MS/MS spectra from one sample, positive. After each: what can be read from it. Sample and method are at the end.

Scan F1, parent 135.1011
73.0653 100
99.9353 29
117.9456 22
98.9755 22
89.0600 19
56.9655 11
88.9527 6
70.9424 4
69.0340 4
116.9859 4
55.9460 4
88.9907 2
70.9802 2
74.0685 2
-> Likely 2-(2-Ethoxyethoxy)ethanol, CCOCCOCCO (C6H14O3, [M+H]+). Class: Organooxygen compounds. Retention 1.1 min.
Chance of each structure for C6H14O3 [M+H]+: 2-(2-Ethoxyethoxy)ethanol, CCOCCOCCO 78%; something else 22%
Peaks: 69.0340 C4H5O+ (C2H10O2 lost); 73.0653 C4H9O+ (piece *CCOCC); 89.0600 C4H9O2+ (C2H6O lost)

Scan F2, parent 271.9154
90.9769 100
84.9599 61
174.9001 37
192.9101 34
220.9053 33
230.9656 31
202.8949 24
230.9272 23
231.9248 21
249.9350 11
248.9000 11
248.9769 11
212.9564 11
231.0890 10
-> Reads as inorganic or metal-containing ion. Retention 1.2 min.

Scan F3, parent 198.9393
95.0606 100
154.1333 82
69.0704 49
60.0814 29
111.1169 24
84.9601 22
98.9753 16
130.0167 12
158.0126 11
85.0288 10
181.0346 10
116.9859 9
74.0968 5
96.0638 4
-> Unknown. Retention 1.2 min.

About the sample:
The study covers: Bacteria, Fungi
Mass spectrometer: Q Exactive Plus
Setting: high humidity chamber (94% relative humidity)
Material: building material coupon swab
Title: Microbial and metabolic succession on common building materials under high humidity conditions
Keywords: metabolomics, built environment
